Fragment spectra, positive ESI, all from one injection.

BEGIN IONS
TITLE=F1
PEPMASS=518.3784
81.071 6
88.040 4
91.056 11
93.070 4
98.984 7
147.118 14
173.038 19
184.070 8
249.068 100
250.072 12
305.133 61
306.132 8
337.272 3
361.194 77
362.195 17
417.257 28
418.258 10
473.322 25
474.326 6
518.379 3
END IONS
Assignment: Losses from the precursor: C2H7N to 473.322. Fragments with one fitting formula: 81.071 C6H9+. RT = 363 s

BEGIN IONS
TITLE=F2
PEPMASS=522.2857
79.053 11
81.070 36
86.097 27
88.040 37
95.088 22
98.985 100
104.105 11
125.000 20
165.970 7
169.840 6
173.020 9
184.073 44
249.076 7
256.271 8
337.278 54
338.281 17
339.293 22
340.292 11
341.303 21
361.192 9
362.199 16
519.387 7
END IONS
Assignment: Tentative composition C24H45NO9P+. Estimated probability 0.60. RT = 360 s.
Peak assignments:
  79.053 C6H7+
  81.070 C6H9+
  86.097 C5H12N+
  88.040 C3H6NO2+
  98.985 H4O4P+
  125.000 C2H6O4P+
  173.020 C3H10O6P+
  184.073 C5H15NO4P+
  337.278 C21H37O3+
  339.293 C21H39O3+
  341.303 C21H41O3+
  361.192 C21H30O3P+
  362.199 C13H33NO8P+

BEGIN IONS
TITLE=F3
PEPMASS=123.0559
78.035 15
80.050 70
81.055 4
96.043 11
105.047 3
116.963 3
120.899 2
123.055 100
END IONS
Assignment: [M+H]+ of C6H6N2O, probably Nicotinamide, NC(=O)c1cccnc1. Estimated probability 0.90. RT = 361 s.
Structure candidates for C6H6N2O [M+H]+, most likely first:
  Nicotinamide, NC(=O)c1cccnc1: 0.90
  other: 0.10
Peak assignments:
  78.035 C5H4N+
  80.050 C5H6N+
  96.043 C5H6NO+
  105.047 C6H5N2+
  123.055 C6H7N2O+ precursor

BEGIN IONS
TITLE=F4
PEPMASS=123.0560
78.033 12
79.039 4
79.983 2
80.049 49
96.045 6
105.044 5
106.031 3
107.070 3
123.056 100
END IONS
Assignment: [M+H]+ of C6H6N2O, probably Nicotinamide, NC(=O)c1cccnc1. Estimated probability 0.89. RT = 368 s.
Structure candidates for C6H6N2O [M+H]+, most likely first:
  Nicotinamide, NC(=O)c1cccnc1: 0.89
  other: 0.11
Peak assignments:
  78.033 C5H4N+
  80.049 C5H6N+
  96.045 C5H6NO+
  105.044 C6H5N2+
  123.056 C6H7N2O+ precursor

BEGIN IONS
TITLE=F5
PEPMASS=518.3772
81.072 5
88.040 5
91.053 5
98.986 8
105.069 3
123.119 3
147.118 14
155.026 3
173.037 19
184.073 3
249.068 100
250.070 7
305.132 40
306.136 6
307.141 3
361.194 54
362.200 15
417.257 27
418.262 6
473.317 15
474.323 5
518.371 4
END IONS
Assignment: Losses from the precursor: C2H7N to 473.317. Fragments with one fitting formula: 88.040 C3H6NO2+, 81.072 C6H9+. RT = 362 s

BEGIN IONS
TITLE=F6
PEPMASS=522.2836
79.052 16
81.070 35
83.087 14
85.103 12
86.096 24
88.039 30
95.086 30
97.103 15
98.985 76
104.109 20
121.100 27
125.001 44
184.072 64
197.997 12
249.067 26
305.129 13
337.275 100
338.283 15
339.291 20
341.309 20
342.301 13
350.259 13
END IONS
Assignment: Fragments with one fitting formula: 97.103 C7H13+, 95.086 C7H11+, 88.039 C3H6NO2+, 86.096 C5H12N+, 85.103 C6H13+, 83.087 C6H11+. RT = 369 s

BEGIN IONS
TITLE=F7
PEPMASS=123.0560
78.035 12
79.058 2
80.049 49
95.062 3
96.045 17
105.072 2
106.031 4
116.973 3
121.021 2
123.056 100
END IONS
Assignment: [M+H]+ of C6H6N2O, probably Nicotinamide, NC(=O)c1cccnc1. Likely class: Pyridines and derivatives. A better scan would help confirm this. Estimated probability 0.81. RT = 363 s.
Structure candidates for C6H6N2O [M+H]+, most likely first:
  Nicotinamide, NC(=O)c1cccnc1: 0.81
  other: 0.19
Peak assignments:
  78.035 C5H4N+
  80.049 C5H6N+
  95.062 C5H7N2+
  96.045 C5H6NO+
  123.056 C6H7N2O+ precursor

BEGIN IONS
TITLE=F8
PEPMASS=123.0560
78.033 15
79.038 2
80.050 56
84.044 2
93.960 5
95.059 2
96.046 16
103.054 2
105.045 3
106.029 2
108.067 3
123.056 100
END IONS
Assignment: [M+H]+ of C6H6N2O, probably Nicotinamide, NC(=O)c1cccnc1. Estimated probability 0.89. RT = 372 s.
Structure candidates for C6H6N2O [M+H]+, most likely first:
  Nicotinamide, NC(=O)c1cccnc1: 0.89
  other: 0.11
Peak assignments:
  78.033 C5H4N+
  80.050 C5H6N+
  96.046 C5H6NO+
  105.045 C6H5N2+
  123.056 C6H7N2O+ precursor

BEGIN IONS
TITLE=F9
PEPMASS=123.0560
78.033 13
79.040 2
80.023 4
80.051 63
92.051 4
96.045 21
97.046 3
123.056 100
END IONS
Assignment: [M+H]+ of C6H6N2O, probably Nicotinamide, NC(=O)c1cccnc1. Estimated probability 0.89. RT = 363 s.
Structure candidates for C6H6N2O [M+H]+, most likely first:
  Nicotinamide, NC(=O)c1cccnc1: 0.89
  other: 0.11
Peak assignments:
  78.033 C5H4N+
  80.051 C5H6N+
  96.045 C5H6NO+
  123.056 C6H7N2O+ precursor

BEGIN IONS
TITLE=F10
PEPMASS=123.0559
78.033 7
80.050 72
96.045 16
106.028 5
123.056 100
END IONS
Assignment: [M+H]+ of C6H6N2O, probably Nicotinamide, NC(=O)c1cccnc1. Estimated probability 0.90. RT = 371 s.
Structure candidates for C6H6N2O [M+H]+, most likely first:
  Nicotinamide, NC(=O)c1cccnc1: 0.90
  other: 0.10
Peak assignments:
  78.033 C5H4N+
  80.050 C5H6N+
  96.045 C5H6NO+
  106.028 C6H4NO+
  123.056 C6H7N2O+ precursor

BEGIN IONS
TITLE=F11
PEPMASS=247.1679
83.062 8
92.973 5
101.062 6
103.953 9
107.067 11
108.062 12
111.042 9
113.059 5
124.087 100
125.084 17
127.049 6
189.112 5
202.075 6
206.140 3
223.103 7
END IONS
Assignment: Tentative composition C12H19N6+. Estimated probability 0.63. RT = 365 s.
Peak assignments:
  83.062 C4H7N2+
  124.087 C6H10N3+
  125.084 C5H9N4+
  189.112 C10H13N4+

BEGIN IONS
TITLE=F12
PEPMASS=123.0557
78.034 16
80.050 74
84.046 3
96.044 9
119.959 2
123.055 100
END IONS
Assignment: [M+H]+ of C6H6N2O, probably Nicotinamide, NC(=O)c1cccnc1. Estimated probability 0.89. RT = 371 s.
Structure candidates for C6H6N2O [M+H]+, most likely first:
  Nicotinamide, NC(=O)c1cccnc1: 0.89
  other: 0.11
Peak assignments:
  78.034 C5H4N+
  80.050 C5H6N+
  96.044 C5H6NO+
  123.055 C6H7N2O+ precursor

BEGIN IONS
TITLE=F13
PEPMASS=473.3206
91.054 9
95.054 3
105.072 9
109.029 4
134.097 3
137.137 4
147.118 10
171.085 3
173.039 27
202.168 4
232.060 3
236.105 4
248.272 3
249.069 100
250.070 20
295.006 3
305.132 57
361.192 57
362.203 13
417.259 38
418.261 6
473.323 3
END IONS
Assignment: C29H46O3P+; most likely C29H45O3P as [M+H]+. No structure assigned. Estimated probability 0.89. RT = 362 s.
Structure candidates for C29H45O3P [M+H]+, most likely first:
  CC(C)(C)c1ccc(OP(C)(=O)Oc2ccc(C(C)(C)C)cc2C(C)(C)C)c(C(C)(C)C)c1: 0.25
  bis(2,4-ditert-butylphenyl) methyl phosphite, COP(Oc1ccc(C(C)(C)C)cc1C(C)(C)C)Oc1ccc(C(C)(C)C)cc1C(C)(C)C: 0.14
  Cc1cc(C(C)(C)C)c(OP(O)Oc2ccc(C(C)(C)C)cc2C(C)(C)C)c(C(C)(C)C)c1: 0.11
  other: 0.50
Peak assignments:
  91.054 C7H7+
  105.072 C8H9+
  147.118 C11H15+
  305.132 C17H22O3P+
  361.192 C21H30O3P+
  417.259 C25H38O3P+
  473.323 C29H46O3P+ precursor

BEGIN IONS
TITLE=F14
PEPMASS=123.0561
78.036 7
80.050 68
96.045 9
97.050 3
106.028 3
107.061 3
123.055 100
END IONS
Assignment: [M+H]+ of C6H6N2O, probably Nicotinamide, NC(=O)c1cccnc1. Likely class: Pyridines and derivatives. Estimated probability 0.90. RT = 369 s.
Structure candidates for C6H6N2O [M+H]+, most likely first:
  Nicotinamide, NC(=O)c1cccnc1: 0.90
  other: 0.10
Peak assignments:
  78.036 C5H4N+
  80.050 C5H6N+
  96.045 C5H6NO+
  106.028 C6H4NO+
  123.055 C6H7N2O+ precursor

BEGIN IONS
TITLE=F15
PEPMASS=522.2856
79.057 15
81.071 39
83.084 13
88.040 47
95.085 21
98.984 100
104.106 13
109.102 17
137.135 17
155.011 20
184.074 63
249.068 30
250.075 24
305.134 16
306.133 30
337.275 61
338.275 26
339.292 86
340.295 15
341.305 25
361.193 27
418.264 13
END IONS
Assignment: Tentatively the lipid LPS 18:2 (C24H44NO9P, [M+H]+). Estimated probability 0.58. RT = 368 s.
Peak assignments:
  81.071 C6H9+
  83.084 C6H11+
  88.040 C3H6NO2+
  95.085 C7H11+
  98.984 H4O4P+
  104.106 C5H14NO+
  109.102 C8H13+
  155.011 C3H8O5P+
  184.074 C5H15NO4P+
  305.134 C10H26O8P+
  306.133 C9H25NO8P+
  337.275 C21H37O3+
  339.292 C21H39O3+
  341.305 C21H41O3+
  361.193 C21H30O3P+
  418.264 C24H36NO5+

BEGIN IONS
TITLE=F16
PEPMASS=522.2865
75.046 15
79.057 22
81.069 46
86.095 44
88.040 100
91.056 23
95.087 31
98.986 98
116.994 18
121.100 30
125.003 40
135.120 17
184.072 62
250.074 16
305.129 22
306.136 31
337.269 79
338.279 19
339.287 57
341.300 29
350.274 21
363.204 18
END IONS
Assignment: Fragments with one fitting formula: 95.087 C7H11+, 88.040 C3H6NO2+, 86.095 C5H12N+, 75.046 C3H7O2+. RT = 370 s

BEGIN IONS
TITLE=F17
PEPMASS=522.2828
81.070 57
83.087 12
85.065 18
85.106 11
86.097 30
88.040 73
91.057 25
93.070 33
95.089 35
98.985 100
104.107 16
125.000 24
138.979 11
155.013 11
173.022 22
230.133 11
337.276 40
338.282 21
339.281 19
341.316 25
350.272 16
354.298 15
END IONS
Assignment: Tentatively the lipid LPS 18:2 (C24H44NO9P, [M+H]+). Estimated probability 0.59. RT = 355 s.
Peak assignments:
  81.070 C6H9+
  83.087 C6H11+
  85.065 C5H9O+
  86.097 C5H12N+
  88.040 C3H6NO2+
  93.070 C7H9+
  98.985 H4O4P+
  104.107 C5H14NO+
  125.000 C2H6O4P+
  138.979 C2H4O5P+
  337.276 C21H37O3+
  338.282 C17H41NO3P+
  350.272 C21H36NO3+
  354.298 C21H40NO3+

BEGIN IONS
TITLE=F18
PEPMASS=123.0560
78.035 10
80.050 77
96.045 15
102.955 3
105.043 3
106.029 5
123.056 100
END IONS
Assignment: [M+H]+ of C6H6N2O, probably Nicotinamide, NC(=O)c1cccnc1. Estimated probability 0.90. RT = 356 s.
Structure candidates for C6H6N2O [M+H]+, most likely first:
  Nicotinamide, NC(=O)c1cccnc1: 0.90
  other: 0.10
Peak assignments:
  78.035 C5H4N+
  80.050 C5H6N+
  96.045 C5H6NO+
  106.029 C6H4NO+
  123.056 C6H7N2O+ precursor

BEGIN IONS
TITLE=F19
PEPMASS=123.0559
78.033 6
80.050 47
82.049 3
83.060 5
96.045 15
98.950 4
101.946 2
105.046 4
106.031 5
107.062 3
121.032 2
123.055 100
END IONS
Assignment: [M+H]+ of C6H6N2O, probably Nicotinamide, NC(=O)c1cccnc1. Likely class: Pyridines and derivatives. Estimated probability 0.87. RT = 369 s.
Structure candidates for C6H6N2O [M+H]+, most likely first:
  Nicotinamide, NC(=O)c1cccnc1: 0.87
  other: 0.13
Peak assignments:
  78.033 C5H4N+
  80.050 C5H6N+
  96.045 C5H6NO+
  105.046 C6H5N2+
  106.031 C6H4NO+
  123.055 C6H7N2O+ precursor

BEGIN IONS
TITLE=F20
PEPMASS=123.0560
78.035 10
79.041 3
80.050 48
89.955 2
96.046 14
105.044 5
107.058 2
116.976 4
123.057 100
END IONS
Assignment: [M+H]+ of C6H6N2O, probably Nicotinamide, NC(=O)c1cccnc1. Likely class: Pyridines and derivatives. Estimated probability 0.89. RT = 366 s.
Structure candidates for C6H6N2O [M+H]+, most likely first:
  Nicotinamide, NC(=O)c1cccnc1: 0.89
  other: 0.11
Peak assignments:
  78.035 C5H4N+
  80.050 C5H6N+
  96.046 C5H6NO+
  105.044 C6H5N2+
  123.057 C6H7N2O+ precursor

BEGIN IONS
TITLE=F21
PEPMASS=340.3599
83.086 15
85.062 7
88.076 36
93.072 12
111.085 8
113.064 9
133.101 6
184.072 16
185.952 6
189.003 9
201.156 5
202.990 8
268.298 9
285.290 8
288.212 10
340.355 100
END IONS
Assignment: Fragments with one fitting formula: 93.072 C7H9+, 88.076 C4H10NO+, 83.086 C6H11+. RT = 356 s

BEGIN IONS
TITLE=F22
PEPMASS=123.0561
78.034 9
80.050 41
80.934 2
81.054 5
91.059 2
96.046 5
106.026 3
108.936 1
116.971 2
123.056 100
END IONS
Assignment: [M+H]+ of C6H6N2O, probably Nicotinamide, NC(=O)c1cccnc1. Estimated probability 0.89. RT = 360 s.
Structure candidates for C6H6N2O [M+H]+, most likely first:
  Nicotinamide, NC(=O)c1cccnc1: 0.89
  other: 0.11
Peak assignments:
  78.034 C5H4N+
  80.050 C5H6N+
  96.046 C5H6NO+
  123.056 C6H7N2O+ precursor

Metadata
Source: Mus musculus
Acquired on: maXis
Material: footpad tissue
Data set: Molecular changes associated with cutaneous leishmaniasis
